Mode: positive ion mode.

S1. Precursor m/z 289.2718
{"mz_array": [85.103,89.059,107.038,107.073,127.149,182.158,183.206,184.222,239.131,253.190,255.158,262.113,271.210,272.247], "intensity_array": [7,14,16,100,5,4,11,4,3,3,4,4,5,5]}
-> The ion is C17H37O3+. A better scan would help confirm this. Some main peaks are unassigned, so the spectrum may be mixed. Elutes at 6.9 min.

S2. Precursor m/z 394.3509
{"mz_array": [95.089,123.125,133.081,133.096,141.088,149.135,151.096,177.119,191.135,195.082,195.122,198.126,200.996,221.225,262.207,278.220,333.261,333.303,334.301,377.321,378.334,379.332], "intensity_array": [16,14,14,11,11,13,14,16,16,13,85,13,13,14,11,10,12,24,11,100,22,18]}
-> The ion is C21H48NO5+. A better scan would help confirm this. Elutes at 7.0 min.

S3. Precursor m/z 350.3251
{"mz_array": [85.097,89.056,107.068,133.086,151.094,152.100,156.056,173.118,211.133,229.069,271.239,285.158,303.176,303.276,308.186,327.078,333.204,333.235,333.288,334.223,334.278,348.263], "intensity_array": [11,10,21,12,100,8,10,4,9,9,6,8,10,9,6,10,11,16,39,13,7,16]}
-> Best ion formula, uncertain: C19H44NO4+. A better scan would help confirm this. Some main peaks are unassigned, so the spectrum may be mixed. Elutes at 7.0 min.

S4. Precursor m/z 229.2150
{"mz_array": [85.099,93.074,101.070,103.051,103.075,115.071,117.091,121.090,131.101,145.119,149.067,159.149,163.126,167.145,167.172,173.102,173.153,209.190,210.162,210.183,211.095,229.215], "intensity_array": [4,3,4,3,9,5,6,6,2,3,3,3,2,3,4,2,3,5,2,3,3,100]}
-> Best ion formula, uncertain: C14H29O2+. Elutes at 7.0 min.

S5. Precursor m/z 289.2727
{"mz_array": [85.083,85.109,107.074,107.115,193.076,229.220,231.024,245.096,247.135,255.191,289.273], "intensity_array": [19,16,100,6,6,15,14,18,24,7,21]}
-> The ion is C17H37O3+. A better scan would help confirm this. Some main peaks are unassigned, so the spectrum may be mixed. Elutes at 7.0 min.

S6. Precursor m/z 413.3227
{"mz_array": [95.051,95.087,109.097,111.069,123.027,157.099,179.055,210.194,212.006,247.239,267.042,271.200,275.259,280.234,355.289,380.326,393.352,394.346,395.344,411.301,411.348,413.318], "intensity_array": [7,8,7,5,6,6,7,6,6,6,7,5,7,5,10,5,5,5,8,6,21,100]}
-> By mass alone: 95.087 C7H11+. Elutes at 7.0 min.

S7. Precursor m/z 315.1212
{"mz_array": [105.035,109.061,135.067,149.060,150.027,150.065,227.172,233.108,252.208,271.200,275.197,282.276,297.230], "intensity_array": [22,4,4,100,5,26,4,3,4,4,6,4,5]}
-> Likely Diethylene glycol dibenzoate, O=C(OCCOCCOC(=O)c1ccccc1)c1ccccc1 (C18H18O5, [M+H]+). A better scan would help confirm this. (p = 0.87). Elutes at 7.0 min.
Ranked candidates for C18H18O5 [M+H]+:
- Diethylene glycol dibenzoate, O=C(OCCOCCOC(=O)c1ccccc1)c1ccccc1: 87%
- something else: 13%

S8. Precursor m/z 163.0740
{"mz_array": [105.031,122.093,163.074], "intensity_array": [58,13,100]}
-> The ion is C10H11O2+. A better scan would help confirm this. Elutes at 7.0 min.

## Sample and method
Organism: Homo sapiens
Mass spectrometer: maXis
Run details: material: skin swab; method: reverse phase C18, positive ESI, maXis II; extract: 80% methanol; clinical group: deceased; treatment: decomposition of donor body outdoors
Project: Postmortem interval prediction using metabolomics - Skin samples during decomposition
